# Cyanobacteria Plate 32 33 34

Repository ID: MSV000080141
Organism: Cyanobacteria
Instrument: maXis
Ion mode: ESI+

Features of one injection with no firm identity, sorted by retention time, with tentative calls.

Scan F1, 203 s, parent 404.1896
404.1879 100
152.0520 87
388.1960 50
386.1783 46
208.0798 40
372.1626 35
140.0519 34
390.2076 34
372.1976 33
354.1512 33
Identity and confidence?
Ion formula probably C22H30NO4S+.
Peak formulas, by exact mass: 208.0798 = C11H14NOS+ loss of C11H16O3 | 354.1512 = C21H24NO2S+ loss of CH6O2 | 372.1626 = C21H26NO3S+ loss of CH4O | 386.1783 = C22H28NO3S+ loss of H2O | 404.1879 = C22H30NO4S+ (precursor)

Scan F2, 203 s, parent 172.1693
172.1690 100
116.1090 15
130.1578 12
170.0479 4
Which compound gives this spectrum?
Ion formula C10H22NO+; adduct and structure open. A better scan would help confirm this.

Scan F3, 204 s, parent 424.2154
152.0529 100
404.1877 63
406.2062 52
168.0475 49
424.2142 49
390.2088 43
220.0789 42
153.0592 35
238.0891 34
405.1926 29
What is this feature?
Losses from the precursor: H2O to 406.2062. Tentative formulas, best first: C22H34NO5S+, score 0.72. The first would be C22H33NO5S as [M+H]+. Assuming C22H34NO5S+: main product ions: 406.2062 C22H32NO4S+, 238.0891 C12H16NO2S+, 220.0789 C12H14NOS+, 168.0475 C8H10NOS+. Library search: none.

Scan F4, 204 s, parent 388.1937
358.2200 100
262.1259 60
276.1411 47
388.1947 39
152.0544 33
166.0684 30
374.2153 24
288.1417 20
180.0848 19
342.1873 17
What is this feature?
Losses from the precursor: CH2O2 to 342.1873. No formula scored well. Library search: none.

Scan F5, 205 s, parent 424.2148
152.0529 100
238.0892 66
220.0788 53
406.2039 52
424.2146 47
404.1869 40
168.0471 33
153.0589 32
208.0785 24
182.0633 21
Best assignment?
Losses from the precursor: H2O to 406.2039. Tentative formulas, best first: C22H34NO5S+, score 0.80. The first would be C22H33NO5S as [M+H]+. Assuming C22H34NO5S+: fragments: 406.2039 C22H32NO4S+, 238.0892 C12H16NO2S+, 220.0788 C12H14NOS+, 208.0785 C11H14NOS+, 182.0633 C9H12NOS+, 168.0471 C8H10NOS+. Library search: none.

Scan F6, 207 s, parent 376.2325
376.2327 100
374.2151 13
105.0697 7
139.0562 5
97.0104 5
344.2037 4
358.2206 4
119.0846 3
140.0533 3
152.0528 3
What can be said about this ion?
Likely formula C22H33NO2S ([M+H]+, ion C22H34NO2S+).
Peak formulas, by exact mass: 97.0104 = C5H5S+ | 105.0697 = C8H9+ | 119.0846 = C9H11+ | 344.2037 = C21H30NOS+ loss of CH4O | 358.2206 = C22H32NOS+ loss of H2O | 376.2327 = C22H34NO2S+ (precursor)

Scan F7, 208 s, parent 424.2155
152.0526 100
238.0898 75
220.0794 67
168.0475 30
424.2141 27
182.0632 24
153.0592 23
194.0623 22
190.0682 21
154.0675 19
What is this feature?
Tentative formulas, best first: C22H34NO5S+, score 0.75. The first would be C22H33NO5S as [M+H]+. Assuming C22H34NO5S+: fragments: 238.0898 C12H16NO2S+, 220.0794 C12H14NOS+, 194.0623 C10H12NOS+, 190.0682 C11H12NS+, 182.0632 C9H12NOS+, 168.0475 C8H10NOS+, 154.0675 C8H12NS+. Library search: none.

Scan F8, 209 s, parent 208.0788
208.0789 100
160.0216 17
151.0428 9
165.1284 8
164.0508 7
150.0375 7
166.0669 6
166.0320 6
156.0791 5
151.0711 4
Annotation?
Ion formula C11H14NOS+; adduct and structure open. A better scan would help confirm this.

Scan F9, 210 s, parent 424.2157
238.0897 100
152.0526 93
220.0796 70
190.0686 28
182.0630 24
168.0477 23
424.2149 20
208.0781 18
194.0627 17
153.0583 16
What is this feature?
Tentative formulas, best first: C22H34NO5S+, score 0.83. The first would be C22H33NO5S as [M+H]+. Assuming C22H34NO5S+: main product ions: 238.0897 C12H16NO2S+, 220.0796 C12H14NOS+, 208.0781 C11H14NOS+, 194.0627 C10H12NOS+, 190.0686 C11H12NS+, 182.0630 C9H12NOS+, 168.0477 C8H10NOS+. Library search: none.

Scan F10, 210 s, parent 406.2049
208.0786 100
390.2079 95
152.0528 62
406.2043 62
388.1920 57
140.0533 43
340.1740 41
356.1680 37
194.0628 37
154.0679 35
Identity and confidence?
Losses from the precursor: H2O to 388.1920. Tentative formulas, best first: C22H32NO4S+, score 0.83. The first would be C22H31NO4S as [M+H]+. Assuming C22H32NO4S+: peaks explained: 388.1920 C22H30NO3S+, 356.1680 C21H26NO2S+, 340.1740 C21H26NOS+, 208.0786 C11H14NOS+, 194.0628 C10H12NOS+, 154.0679 C8H12NS+. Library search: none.

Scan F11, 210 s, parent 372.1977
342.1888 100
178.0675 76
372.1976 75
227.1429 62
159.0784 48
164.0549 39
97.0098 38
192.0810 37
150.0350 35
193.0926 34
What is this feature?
No formula scored well. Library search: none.

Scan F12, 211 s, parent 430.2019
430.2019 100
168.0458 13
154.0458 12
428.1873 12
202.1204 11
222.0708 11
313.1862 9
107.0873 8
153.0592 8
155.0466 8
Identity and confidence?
Ion formula probably C22H33NNaO4S+. Another ion of the same compound would help confirm this.
Peak formulas, by exact mass: 155.0466 = C9H8NaO+ | 168.0458 = C6H11NNaOS+ | 202.1204 = C11H17NNaO+ | 222.0708 = C12H14O2S+• | 313.1862 = C20H27NS+• | 430.2019 = C22H33NNaO4S+ (precursor)

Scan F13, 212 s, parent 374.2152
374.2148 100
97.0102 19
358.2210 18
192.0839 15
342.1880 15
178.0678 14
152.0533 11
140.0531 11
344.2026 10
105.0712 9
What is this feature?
Ion formula probably C22H32NO2S+.
Peak formulas, by exact mass: 97.0102 = C5H5S+ | 192.0839 = C11H14NS+ loss of C11H18O2 | 342.1880 = C21H28NOS+ loss of CH4O | 344.2026 = C21H30NOS+ loss of CH2O | 374.2148 = C22H32NO2S+ (precursor)

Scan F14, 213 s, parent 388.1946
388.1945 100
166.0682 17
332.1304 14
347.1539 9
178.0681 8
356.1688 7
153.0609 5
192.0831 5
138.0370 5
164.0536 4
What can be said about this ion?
Ion formula probably C22H30NO3S+.
Peak formulas, by exact mass: 138.0370 = C7H8NS+ | 164.0536 = C9H10NS+ | 192.0831 = C11H14NS+ loss of C11H16O3 | 332.1304 = C18H22NO3S+ loss of C4H8 | 347.1539 = C19H25NO3S+• | 356.1688 = C21H26NO2S+ loss of CH4O | 388.1945 = C22H30NO3S+ (precursor)
Possible structures (probability): CCCCC1(CC)CS(=O)(=O)c2ccc(N)cc2C(c2ccccc2)C1O as [M+H]+ 0.07 | epothilone K, CC(=Cc1csc(C)n1)C1CC=CCCCC(C)C(=O)C(C)C(O)CC(=O)O1 as [M+H-H2O]+ 0.05 | other 0.88

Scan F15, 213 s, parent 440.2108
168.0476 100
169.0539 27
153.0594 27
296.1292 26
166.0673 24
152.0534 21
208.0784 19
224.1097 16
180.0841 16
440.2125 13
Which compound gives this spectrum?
Tentative formulas, best first: C22H34NO6S+, score 0.60. The first would be C22H33NO6S as [M+H]+. Assuming C22H34NO6S+: assigned ions: 224.1097 C12H18NOS+, 208.0784 C11H14NOS+, 180.0841 C10H14NS+, 168.0476 C8H10NOS+. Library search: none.
